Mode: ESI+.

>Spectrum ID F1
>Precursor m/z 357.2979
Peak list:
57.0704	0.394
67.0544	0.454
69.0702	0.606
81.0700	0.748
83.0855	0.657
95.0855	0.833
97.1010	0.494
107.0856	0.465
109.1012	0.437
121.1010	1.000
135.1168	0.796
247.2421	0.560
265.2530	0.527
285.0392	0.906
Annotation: Low-mass fragments fit 109.1012 C8H13+, 107.0856 C8H11+, 97.1010 C7H13+, 95.0855 C7H11+, 83.0855 C6H11+, 81.0700 C6H9+, 69.0702 C5H9+, 67.0544 C5H7+, 57.0704 C4H9+. Retention 396 s.

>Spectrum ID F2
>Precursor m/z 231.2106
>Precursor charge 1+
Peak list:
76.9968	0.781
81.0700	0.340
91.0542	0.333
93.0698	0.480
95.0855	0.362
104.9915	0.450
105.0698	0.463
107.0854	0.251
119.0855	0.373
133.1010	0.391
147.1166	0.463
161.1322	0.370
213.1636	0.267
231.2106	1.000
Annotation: Composition C17H27+; not identified further. Estimated probability 1.00. Retention 398 s.
Peaks: m/z 81.0700 C6H9+ | m/z 91.0542 C7H7+ | m/z 93.0698 C7H9+ | m/z 95.0855 C7H11+ | m/z 105.0698 C8H9+ | m/z 107.0854 C8H11+ | m/z 119.0855 C9H11+ | m/z 161.1322 C12H17+ loss of C5H10 | m/z 231.2106 C17H27+ (precursor)

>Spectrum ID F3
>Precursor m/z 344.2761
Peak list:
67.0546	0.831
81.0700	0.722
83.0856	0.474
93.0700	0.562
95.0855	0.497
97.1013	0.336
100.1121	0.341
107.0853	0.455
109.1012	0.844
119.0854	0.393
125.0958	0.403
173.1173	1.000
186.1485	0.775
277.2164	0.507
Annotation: Low-mass fragments fit 125.0958 C8H13O+, 119.0854 C9H11+, 109.1012 C8H13+, 107.0853 C8H11+, 100.1121 C6H14N+, 97.1013 C7H13+, 95.0855 C7H11+, 93.0700 C7H9+, 83.0856 C6H11+, 81.0700 C6H9+, 67.0546 C5H7+. Retention 399 s.

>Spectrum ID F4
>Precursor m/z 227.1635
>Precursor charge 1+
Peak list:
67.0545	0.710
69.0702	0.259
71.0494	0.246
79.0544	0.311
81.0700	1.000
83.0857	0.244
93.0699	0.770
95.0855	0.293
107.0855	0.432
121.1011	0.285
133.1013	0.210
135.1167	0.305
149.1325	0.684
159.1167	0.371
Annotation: Likely formula C13H22O3 ([M+H]+, ion C13H23O3+). Likely class: Fatty Acyls. Estimated probability 0.78. Retention 403 s.
Peaks: m/z 67.0545 C5H7+ | m/z 69.0702 C5H9+ | m/z 71.0494 C4H7O+ | m/z 79.0544 C6H7+ | m/z 81.0700 C6H9+ | m/z 83.0857 C6H11+ | m/z 93.0699 C7H9+ | m/z 95.0855 C7H11+ | m/z 107.0855 C8H11+ | m/z 149.1325 C11H17+ loss of C2H6O3 | m/z 159.1167 C12H15+ loss of CH8O3

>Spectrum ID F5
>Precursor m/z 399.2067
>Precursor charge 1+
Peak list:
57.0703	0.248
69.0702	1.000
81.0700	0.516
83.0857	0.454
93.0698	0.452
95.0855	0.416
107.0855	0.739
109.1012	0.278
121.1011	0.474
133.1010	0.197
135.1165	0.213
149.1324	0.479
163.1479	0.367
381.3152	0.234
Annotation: Low-mass fragments fit 163.1479 C12H19+, 149.1324 C11H17+, 109.1012 C8H13+, 107.0855 C8H11+, 95.0855 C7H11+, 93.0698 C7H9+, 83.0857 C6H11+, 81.0700 C6H9+, 69.0702 C5H9+, 57.0703 C4H9+. Tentative formulas, best first: C22H33NaO3P+, score 0.15. Retention 406 s.

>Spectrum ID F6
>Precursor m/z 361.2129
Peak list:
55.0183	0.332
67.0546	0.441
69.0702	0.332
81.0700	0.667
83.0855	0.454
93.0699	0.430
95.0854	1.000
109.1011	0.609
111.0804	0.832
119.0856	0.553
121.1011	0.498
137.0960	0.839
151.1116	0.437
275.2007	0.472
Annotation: Low-mass fragments fit 151.1116 C10H15O+, 137.0960 C9H13O+, 119.0856 C9H11+, 111.0804 C7H11O+, 109.1011 C8H13+, 95.0854 C7H11+, 93.0699 C7H9+, 83.0855 C6H11+, 81.0700 C6H9+, 69.0702 C5H9+, 67.0546 C5H7+, 55.0183 C3H3O+. Tentative formulas, best first: C20H29N2O4+, score 0.18. Retention 409 s.

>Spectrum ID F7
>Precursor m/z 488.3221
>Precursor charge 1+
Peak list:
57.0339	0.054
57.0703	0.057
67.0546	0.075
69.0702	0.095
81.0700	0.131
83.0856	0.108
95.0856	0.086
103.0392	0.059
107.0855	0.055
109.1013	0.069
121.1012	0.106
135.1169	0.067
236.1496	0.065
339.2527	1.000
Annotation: Likely formula C25H42O8 ([M+NH4]+, ion C25H46NO8+). This scan alone may not settle the call. Estimated probability 0.82. Retention 417 s.
Peaks: m/z 57.0339 C3H5O+ | m/z 57.0703 C4H9+ | m/z 67.0546 C5H7+ | m/z 69.0702 C5H9+ | m/z 81.0700 C6H9+ | m/z 83.0856 C6H11+ | m/z 95.0856 C7H11+ | m/z 103.0392 C4H7O3+ | m/z 107.0855 C8H11+ | m/z 109.1013 C8H13+ | m/z 236.1496 C10H22NO5+ | m/z 339.2527 C20H35O4+

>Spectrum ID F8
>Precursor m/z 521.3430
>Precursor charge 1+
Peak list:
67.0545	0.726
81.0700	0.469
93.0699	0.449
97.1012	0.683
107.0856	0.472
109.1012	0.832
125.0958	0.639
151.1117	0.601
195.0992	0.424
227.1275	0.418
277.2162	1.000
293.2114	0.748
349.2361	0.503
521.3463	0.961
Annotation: Low-mass fragments fit 151.1117 C10H15O+, 125.0958 C8H13O+, 109.1012 C8H13+, 107.0856 C8H11+, 97.1012 C7H13+, 93.0699 C7H9+, 81.0700 C6H9+, 67.0545 C5H7+. Retention 420 s.

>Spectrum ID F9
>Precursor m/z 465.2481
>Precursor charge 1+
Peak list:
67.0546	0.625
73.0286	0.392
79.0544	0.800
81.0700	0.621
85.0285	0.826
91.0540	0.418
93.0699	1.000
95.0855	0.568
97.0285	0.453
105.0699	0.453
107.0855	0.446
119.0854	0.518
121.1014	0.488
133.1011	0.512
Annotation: Likely formula C25H36O8 ([M+H]+, ion C25H37O8+). Estimated probability 0.74. Retention 428 s.
Peaks: m/z 67.0546 C5H7+ | m/z 73.0286 C3H5O2+ | m/z 79.0544 C6H7+ | m/z 81.0700 C6H9+ | m/z 85.0285 C4H5O2+ | m/z 91.0540 C7H7+ | m/z 93.0699 C7H9+ | m/z 95.0855 C7H11+ | m/z 97.0285 C5H5O2+ | m/z 105.0699 C8H9+ | m/z 107.0855 C8H11+ | m/z 119.0854 C9H11+

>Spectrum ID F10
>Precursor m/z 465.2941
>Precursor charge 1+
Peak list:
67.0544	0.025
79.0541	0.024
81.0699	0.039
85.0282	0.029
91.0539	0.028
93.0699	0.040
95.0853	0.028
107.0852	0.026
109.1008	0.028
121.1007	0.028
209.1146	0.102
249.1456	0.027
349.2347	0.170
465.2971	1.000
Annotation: Low-mass fragments fit 109.1008 C8H13+, 107.0852 C8H11+, 95.0853 C7H11+, 93.0699 C7H9+, 91.0539 C7H7+, 85.0282 C4H5O2+, 81.0699 C6H9+, 79.0541 C6H7+, 67.0544 C5H7+. Often a marker: 91.0539 (benzyl or tropylium); isomers are possible. Retention 442 s.

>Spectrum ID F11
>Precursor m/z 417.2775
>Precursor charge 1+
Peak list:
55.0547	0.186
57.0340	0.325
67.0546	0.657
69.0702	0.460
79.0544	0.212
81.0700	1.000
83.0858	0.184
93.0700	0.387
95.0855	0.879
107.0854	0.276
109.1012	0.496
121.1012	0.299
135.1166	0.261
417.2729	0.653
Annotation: Low-mass fragments fit 109.1012 C8H13+, 107.0854 C8H11+, 95.0855 C7H11+, 93.0700 C7H9+, 83.0858 C6H11+, 81.0700 C6H9+, 79.0544 C6H7+, 69.0702 C5H9+, 67.0546 C5H7+, 57.0340 C3H5O+, 55.0547 C4H7+. Tentative formulas, best first: C29H37O2+, score 0.23; C21H41N2O4S+, score 0.13. Retention 442 s.

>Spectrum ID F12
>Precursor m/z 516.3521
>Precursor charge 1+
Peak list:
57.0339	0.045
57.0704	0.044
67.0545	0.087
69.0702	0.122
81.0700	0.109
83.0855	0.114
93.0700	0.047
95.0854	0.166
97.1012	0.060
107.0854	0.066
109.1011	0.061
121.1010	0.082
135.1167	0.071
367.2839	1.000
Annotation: Low-mass fragments fit 109.1011 C8H13+, 107.0854 C8H11+, 97.1012 C7H13+, 95.0854 C7H11+, 83.0855 C6H11+, 81.0700 C6H9+, 69.0702 C5H9+, 67.0545 C5H7+. Tentative formulas, best first: C27H50NO8+, score 0.39. Retention 455 s.

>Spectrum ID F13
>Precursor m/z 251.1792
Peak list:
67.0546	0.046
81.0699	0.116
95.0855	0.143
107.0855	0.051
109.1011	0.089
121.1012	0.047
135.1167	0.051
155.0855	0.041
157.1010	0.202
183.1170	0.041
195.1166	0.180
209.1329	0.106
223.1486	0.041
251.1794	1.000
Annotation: Composition C19H23+; not identified further. This scan alone may not settle the call. Estimated probability 0.93. Retention 461 s.
Peaks: m/z 67.0546 C5H7+ | m/z 81.0699 C6H9+ | m/z 95.0855 C7H11+ | m/z 107.0855 C8H11+ | m/z 109.1011 C8H13+ | m/z 155.0855 C12H11+ loss of C7H12 | m/z 157.1010 C12H13+ loss of C7H10 | m/z 183.1170 C14H15+ loss of C5H8 | m/z 195.1166 C15H15+ loss of C4H8 | m/z 209.1329 C16H17+ loss of C3H6 | m/z 223.1486 C17H19+ loss of C2H4 | m/z 251.1794 C19H23+ (precursor)

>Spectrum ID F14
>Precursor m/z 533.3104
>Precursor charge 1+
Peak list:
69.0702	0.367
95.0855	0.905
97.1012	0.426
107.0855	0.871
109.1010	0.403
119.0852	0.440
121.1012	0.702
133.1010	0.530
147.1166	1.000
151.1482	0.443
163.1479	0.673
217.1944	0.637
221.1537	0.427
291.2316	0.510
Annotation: Likely formula C30H44O8 ([M+H]+, ion C30H45O8+). Estimated probability 0.85. Retention 467 s.
Peaks: m/z 69.0702 C5H9+ | m/z 95.0855 C7H11+ | m/z 97.1012 C7H13+ | m/z 107.0855 C8H11+ | m/z 109.1010 C8H13+ | m/z 119.0852 C9H11+ | m/z 151.1482 C11H19+ | m/z 163.1479 C12H19+ | m/z 217.1944 C16H25+ | m/z 221.1537 C14H21O2+ | m/z 291.2316 C19H31O2+

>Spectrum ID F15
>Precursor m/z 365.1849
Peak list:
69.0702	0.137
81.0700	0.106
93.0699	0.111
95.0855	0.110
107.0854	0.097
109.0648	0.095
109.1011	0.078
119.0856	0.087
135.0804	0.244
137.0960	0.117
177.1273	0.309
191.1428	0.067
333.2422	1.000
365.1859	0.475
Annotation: Low-mass fragments fit 137.0960 C9H13O+, 135.0804 C9H11O+, 119.0856 C9H11+, 109.1011 C8H13+, 109.0648 C7H9O+, 107.0854 C8H11+, 95.0855 C7H11+, 93.0699 C7H9+, 81.0700 C6H9+, 69.0702 C5H9+. Retention 472 s.

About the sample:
Source given for the study: environmental samples
Acquired on: Q Exactive
Method: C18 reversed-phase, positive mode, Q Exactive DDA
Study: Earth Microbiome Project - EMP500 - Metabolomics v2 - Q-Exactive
